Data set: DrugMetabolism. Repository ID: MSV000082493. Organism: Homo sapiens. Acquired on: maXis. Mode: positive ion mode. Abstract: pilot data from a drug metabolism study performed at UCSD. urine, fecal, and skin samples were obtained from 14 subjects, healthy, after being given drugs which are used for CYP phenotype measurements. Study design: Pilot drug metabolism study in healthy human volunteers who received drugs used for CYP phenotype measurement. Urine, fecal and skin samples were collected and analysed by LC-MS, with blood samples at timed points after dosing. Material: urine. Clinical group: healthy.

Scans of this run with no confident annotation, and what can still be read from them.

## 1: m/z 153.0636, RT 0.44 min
134.0549  1
136.0363  46 = C5H7NNaO2+ (NH3 lost)
153.0637  100 = precursor
ID: Ion formula probably C5H10N2NaO2+. A better scan would help confirm this. Estimated probability 0.79.

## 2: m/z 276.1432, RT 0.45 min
85.0248  6
87.0364  2
103.0339  2
115.0343  4
125.0695  1
144.0962  1
154.9406  1
199.0602  6 = C9H11O5+ (C3H11NO lost)
216.0249  1
217.0683  14 = C9H13O6+ (C3H9N lost)
218.0753  3
231.9738  1
248.9917  1
276.1430  100 = precursor
ID: Ion formula probably C12H22NO6+. Likely class: Fatty Acyls. Estimated probability 0.86.

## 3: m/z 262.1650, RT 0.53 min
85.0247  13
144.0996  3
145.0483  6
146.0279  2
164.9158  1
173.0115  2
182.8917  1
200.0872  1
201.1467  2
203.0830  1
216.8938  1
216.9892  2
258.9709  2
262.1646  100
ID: Ion formula probably C12H24NO5+. A better scan would help confirm this.

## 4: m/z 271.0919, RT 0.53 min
108.0368  5
115.0368  6 = C5H7O3+ (C6H8N2O3 lost)
122.0173  4
126.0619  4
133.0450  4
139.0483  100 = C6H7N2O2+ (C5H8O4 lost)
140.0307  11
140.0623  7
181.0075  5
195.0477  6
195.0842  5
214.0624  4
246.9408  5
248.8980  5
ID: Ion formula probably C11H15N2O6+. Estimated probability 0.50.
Structure candidates for C11H14N2O6 [M+H]+, most likely first: 1 Beta-ribofuranosylpyridin-4-one 3-carboxamide, NC(=O)c1cn(C2OC(CO)C(O)C2O)ccc1=O (0.12); none of these (0.88)

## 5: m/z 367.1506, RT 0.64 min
144.0747  9
156.0794  10 = C11H10N+
184.0754  8 = C12H10NO+ (C5H13NO6 lost)
188.0692  17 = C11H10NO2+ (C6H13NO5 lost)
229.0929  9
230.0810  29 = C13H12NO3+ (C4H11NO4 lost)
247.1083  62 = C13H15N2O3+ (C4H8O4 lost)
271.1035  9
314.1071  8
332.1150  15
349.1426  8
350.1270  14
365.1378  9
367.1500  100 = precursor
ID: [M+H]+ of C17H22N2O7; a weak lead is Tryptophan 2-C-mannoside, NC(Cc1c(C2OC(CO)C(O)C(O)C2O)[nH]c2ccccc12)C(=O)O or something close to it. Estimated probability 0.67.
Structure candidates for C17H22N2O7 [M+H]+, most likely first: Tryptophan 2-C-mannoside, NC(Cc1c(C2OC(CO)C(O)C(O)C2O)[nH]c2ccccc12)C(=O)O (0.40); O=C(O)C1Cc2c([nH]c3ccccc23)C(C(O)C(O)C(O)C(O)CO)N1 (0.09); none of these (0.51)

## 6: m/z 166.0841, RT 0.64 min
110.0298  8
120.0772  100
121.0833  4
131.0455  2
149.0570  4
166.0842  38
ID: Tentative formulas, best first: C7H13NNaO2+ (score 0.15, explains 62%). Precursor loses CH2O2 to 120.0772.

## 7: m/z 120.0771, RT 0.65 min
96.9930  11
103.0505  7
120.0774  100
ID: Ion C3H10N3O2+, likely [M+H]+ of C3H9N3O2; structure open.

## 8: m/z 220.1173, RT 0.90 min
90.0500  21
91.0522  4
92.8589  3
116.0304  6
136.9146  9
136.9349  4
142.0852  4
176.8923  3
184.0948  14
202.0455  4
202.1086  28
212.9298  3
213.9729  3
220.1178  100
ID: [M+H]+ of C9H17NO5; a weak lead is pantothenic acid, CC(C)(CO)C(O)C(=O)NCCC(=O)O or something close to it.

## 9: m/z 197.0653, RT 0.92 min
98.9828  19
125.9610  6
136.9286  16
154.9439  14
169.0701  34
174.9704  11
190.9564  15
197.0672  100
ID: Ion formula C7H9N4O3+; adduct and structure open. A better scan would help confirm this.

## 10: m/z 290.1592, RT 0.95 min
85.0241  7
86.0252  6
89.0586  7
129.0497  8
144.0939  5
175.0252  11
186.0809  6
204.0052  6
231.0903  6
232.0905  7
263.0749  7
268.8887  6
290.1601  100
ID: Ion formula probably C13H24NO6+. A better scan would help confirm this.

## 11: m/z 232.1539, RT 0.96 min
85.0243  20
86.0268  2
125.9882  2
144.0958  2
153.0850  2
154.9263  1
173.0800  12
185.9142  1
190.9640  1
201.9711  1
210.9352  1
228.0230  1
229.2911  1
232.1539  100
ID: Ion formula C11H22NO4+; adduct and structure open.

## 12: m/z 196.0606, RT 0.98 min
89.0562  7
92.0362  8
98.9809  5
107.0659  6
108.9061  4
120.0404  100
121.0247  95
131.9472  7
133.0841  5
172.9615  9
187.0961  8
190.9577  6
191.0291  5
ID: Ion formula C9H10NO4+; adduct and structure open. A better scan would help confirm this.

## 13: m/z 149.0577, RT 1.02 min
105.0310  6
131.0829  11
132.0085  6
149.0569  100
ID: Ion formula probably C7H10NaO2+. A better scan would help confirm this.

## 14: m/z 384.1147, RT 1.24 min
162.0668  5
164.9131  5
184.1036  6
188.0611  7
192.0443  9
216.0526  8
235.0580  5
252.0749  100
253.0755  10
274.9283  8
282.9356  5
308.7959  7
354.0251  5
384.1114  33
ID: Tentatively S-N6-succinyladenosine, O=C(O)CC(Nc1ncnc2c1ncn2C1OC(CO)C(O)C1O)C(=O)O (C14H17N5O8, [M+H]+). Estimated probability 0.70.
Structure candidates for C14H17N5O8 [M+H]+, most likely first: S-N6-succinyladenosine, O=C(O)CC(Nc1ncnc2c1ncn2C1OC(CO)C(O)C1O)C(=O)O (0.70); none of these (0.30)

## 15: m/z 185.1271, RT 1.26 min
125.1026  12
126.0893  34 = C7H12NO+ (C2H5NO lost)
127.0943  4
128.9451  4
143.1165  21 = C7H15N2O+ (C2H2O lost)
143.9704  3
158.1164  4 = C8H16NO2+ (HCN lost)
159.9681  4
167.0645  3
167.1155  5 = C9H15N2O+ (H2O lost)
172.9591  4
174.9735  3
181.9502  3
185.1267  100 = precursor
ID: Ion C9H17N2O2+, likely [M+H]+ of C9H16N2O2; structure open. A better scan would help confirm this. Estimated probability 0.83.
Structure candidates for C9H16N2O2 [M+H]+, most likely first: N-[3-(2-oxopyrrolidin-1-yl)propyl]acetamide, CC(=O)NCCCN1CCCC1=O (0.40); none of these (0.60)
